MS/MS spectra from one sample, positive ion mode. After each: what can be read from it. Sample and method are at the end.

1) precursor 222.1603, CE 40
70.066 25 C4H8N+ (loss of C8H12N2O)
85.077 21 C4H9N2+ (loss of C8H11NO)
94.066 15 C6H8N+ (loss of C6H12N2O)
96.081 91 C6H10N+ (loss of C6H10N2O)
97.077 143 C5H9N2+ (loss of C7H11NO)
98.084 53
108.081 111 C7H10N+ (loss of C5H10N2O)
110.097 18 C7H12N+ (loss of C5H8N2O)
115.087 39 C5H11N2O+ (loss of C7H9N)
126.092 93 C7H12NO+ (loss of C5H8N2)
138.091 23 C8H12NO+ (loss of C4H8N2)
146.097 21 C10H12N+ (loss of C2H8N2O)
160.112 19 C11H14N+ (loss of CH6N2O)
165.139 45 C10H17N2+ (loss of C2H3NO)
167.118 18 C9H15N2O+ (loss of C3H5N)
178.123 84 C11H16NO+ (loss of CH4N2)
205.134 19 C12H17N2O+ (loss of NH3)
222.160 999 C12H20N3O+ precursor
Tentative composition C12H20N3O+. RT = 0.9 min

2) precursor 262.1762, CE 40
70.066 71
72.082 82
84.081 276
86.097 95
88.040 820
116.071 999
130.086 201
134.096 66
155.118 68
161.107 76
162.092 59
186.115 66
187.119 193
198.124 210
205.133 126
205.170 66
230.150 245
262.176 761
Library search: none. Ranked ion formulas (unconfirmed): C11H24N3O4+ (61% of fragment height). Low-mass fragments fit 116.071 C5H10NO2+, 88.040 C3H6NO2+, 86.097 C5H12N+, 84.081 C5H10N+, 72.082 C4H10N+, 70.066 C4H8N+. Possible markers: 84.081 (lysine or pipecolate immonium). The spectrum may be mixed. RT = 0.6 min

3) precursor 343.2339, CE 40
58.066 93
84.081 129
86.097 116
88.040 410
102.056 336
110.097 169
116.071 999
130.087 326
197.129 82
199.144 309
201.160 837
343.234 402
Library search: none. No confident formula. Low-mass fragments fit 130.087 C6H12NO2+, 116.071 C5H10NO2+, 110.097 C7H12N+, 102.056 C4H8NO2+, 88.040 C3H6NO2+, 86.097 C5H12N+, 84.081 C5H10N+. RT = 0.6 min

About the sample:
Source: Mus musculus
Instrument: Thermo Q Exactive Plus Orbitrap
Time: 8 weeks post-surgery
Method: positive ion mode, reversed phase C18
Material: heart
Treatment: transverse aortic constriction
Genotype: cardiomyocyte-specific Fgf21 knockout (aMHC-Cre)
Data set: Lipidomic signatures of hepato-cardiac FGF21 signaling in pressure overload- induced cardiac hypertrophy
